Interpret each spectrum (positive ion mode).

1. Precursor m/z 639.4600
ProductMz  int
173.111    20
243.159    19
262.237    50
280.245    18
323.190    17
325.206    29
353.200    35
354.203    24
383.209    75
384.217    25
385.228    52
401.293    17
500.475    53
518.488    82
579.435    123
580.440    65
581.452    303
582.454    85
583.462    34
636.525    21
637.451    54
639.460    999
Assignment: Best ion formula, uncertain: C38H64NaO6+. Retention time: 10.0 min.

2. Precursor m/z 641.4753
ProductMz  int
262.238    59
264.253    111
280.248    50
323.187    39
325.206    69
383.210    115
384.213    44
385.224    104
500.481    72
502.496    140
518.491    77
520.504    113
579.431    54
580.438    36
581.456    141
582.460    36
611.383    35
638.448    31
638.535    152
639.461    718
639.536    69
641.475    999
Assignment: Best ion formula, uncertain: C38H66NaO6+. Retention time: 10.0 min.

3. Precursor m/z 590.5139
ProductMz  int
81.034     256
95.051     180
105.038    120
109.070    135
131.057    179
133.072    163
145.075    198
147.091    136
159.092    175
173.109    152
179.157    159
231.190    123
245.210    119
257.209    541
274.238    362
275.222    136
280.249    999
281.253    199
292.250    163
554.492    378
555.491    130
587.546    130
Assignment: Losses from the precursor: 2 H2O to 554.492. Low-mass fragments fit 81.034 C5H5O+. Retention time: 10.0 min.

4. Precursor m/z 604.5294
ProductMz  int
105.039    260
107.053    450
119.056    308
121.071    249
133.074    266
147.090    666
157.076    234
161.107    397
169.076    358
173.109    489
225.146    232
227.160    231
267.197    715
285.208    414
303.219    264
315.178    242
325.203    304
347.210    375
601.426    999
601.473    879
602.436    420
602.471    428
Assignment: Low-mass fragments fit 161.107 C10H13N2+, 157.076 C10H9N2+. Retention time: 10.1 min.

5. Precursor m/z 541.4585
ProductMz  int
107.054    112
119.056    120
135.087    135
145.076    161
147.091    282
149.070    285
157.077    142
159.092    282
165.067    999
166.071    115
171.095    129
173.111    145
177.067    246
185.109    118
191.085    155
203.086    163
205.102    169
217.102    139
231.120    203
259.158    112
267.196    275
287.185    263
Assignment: Unknown. Retention time: 10.2 min.

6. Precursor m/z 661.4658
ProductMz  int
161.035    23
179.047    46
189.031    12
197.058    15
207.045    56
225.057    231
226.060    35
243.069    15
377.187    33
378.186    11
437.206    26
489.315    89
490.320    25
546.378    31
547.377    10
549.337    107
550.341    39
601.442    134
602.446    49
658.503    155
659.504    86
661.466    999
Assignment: Best ion formula, uncertain: C37H66NaO8+. This scan alone may not settle the call. Retention time: 10.2 min.

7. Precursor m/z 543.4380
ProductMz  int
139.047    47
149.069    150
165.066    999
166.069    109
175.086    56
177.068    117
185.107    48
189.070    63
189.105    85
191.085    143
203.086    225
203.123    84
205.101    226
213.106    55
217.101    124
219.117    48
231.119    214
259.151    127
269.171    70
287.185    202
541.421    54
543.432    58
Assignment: Formula candidates: C30H59N2O6+ 0.47. Retention time: 10.2 min.

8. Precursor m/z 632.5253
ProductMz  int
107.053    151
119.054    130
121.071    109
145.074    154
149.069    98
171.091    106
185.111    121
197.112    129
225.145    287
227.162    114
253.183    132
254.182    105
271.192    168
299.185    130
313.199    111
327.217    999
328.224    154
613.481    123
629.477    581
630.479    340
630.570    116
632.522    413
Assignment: No confident match or formula. Retention time: 10.4 min.

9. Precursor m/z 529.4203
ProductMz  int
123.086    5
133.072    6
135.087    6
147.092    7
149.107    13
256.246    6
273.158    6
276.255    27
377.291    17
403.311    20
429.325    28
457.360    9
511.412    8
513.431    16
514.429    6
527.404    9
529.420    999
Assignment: Low-mass fragments fit 149.107 C9H13N2+. Retention time: 10.4 min.

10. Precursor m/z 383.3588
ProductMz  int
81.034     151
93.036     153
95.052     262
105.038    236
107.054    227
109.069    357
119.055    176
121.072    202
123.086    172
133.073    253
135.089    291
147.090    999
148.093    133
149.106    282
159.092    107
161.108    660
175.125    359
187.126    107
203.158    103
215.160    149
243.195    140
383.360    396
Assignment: Low-mass fragments fit 81.034 C5H5O+. Retention time: 10.5 min.

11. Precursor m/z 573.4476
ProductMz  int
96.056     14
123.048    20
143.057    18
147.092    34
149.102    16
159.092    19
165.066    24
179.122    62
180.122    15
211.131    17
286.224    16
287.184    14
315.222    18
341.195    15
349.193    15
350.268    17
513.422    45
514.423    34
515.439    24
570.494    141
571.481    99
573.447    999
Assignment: Low-mass fragments fit 96.056 C4H6N3+. Retention time: 10.7 min.

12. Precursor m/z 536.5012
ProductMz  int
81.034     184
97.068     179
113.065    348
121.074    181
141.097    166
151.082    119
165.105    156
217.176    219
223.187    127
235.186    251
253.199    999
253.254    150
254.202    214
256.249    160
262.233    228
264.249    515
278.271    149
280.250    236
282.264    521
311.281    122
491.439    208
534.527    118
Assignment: Low-mass fragments fit 81.034 C5H5O+. Retention time: 10.8 min.

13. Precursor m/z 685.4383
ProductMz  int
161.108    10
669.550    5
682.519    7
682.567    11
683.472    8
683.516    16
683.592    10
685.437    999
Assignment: Best ion formula, uncertain: C42H63NaO4P+. This ion alone may not settle the call. Retention time: 11.0 min.

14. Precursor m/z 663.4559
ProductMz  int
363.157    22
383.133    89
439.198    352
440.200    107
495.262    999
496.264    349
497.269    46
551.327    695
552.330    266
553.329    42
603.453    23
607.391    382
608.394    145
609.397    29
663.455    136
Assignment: The ion is C42H64O4P+. This scan alone may not settle the call. Retention time: 11.0 min.

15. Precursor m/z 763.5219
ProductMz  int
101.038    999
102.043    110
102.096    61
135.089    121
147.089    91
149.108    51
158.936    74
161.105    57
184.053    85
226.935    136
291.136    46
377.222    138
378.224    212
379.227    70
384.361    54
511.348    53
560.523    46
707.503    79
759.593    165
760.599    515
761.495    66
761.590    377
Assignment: Low-mass fragments fit 149.108 C9H13N2+, 101.038 C8H5+. Retention time: 11.1 min.

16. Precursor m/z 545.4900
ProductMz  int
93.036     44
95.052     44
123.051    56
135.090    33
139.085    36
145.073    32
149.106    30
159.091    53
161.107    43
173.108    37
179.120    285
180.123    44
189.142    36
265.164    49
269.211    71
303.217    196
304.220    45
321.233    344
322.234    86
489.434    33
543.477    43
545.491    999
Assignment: Low-mass fragments fit 161.107 C10H13N2+. Retention time: 11.3 min.

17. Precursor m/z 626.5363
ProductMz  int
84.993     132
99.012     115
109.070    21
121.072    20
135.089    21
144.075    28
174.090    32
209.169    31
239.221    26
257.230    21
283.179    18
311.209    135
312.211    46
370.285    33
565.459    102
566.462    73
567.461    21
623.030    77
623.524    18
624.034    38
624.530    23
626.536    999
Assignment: Losses from the precursor: C3H9N to 567.461. Retention time: 11.3 min.

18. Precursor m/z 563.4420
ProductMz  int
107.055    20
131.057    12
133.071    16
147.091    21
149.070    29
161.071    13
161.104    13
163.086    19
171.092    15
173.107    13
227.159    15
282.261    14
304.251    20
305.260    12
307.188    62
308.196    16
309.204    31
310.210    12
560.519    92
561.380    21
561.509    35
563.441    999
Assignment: Not annotated. Retention time: 11.5 min.

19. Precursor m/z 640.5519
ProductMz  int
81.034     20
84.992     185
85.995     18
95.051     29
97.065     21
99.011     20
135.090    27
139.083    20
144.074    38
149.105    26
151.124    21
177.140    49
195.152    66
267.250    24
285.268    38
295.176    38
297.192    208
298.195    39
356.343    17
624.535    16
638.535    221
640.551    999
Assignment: Low-mass fragments fit 97.065 C6H9O+, 81.034 C5H5O+. Retention time: 11.7 min.

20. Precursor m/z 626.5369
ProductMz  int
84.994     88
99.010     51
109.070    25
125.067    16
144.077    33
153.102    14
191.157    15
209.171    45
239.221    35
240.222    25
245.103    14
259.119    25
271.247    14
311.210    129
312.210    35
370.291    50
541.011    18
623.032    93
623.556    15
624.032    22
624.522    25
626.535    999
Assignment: Low-mass fragments fit 153.102 C8H13N2O+, 144.077 C5H10N3O2+. Retention time: 11.9 min.

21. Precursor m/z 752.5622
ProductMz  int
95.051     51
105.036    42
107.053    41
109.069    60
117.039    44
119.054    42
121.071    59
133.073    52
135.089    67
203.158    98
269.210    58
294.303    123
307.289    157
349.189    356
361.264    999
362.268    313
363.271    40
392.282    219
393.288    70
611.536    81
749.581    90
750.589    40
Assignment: The ion is C43H79NO7P+. This scan alone may not settle the call. Retention time: 12.1 min.

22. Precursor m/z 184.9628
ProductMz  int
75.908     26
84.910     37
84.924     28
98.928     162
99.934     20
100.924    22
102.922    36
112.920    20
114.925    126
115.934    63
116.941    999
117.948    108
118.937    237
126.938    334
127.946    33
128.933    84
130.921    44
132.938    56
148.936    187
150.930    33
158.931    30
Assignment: Likely inorganic or metal-containing ion. Retention time: 12.3 min.

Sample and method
Organism or sample type: Sarcophyton glaucum
MS platform: maXis
Extract: dichloromethane-methanol (1:1)
Strain: S. glaucum clade D
Method: C18 reverse phase, ESI positive, maXis
Material: soft coral crude extract
Latitude and longitude as deposited: 7.08 N, 134.26 E
Setting: Turtle Cove
Study: Sarcophyton coral samples from Palau
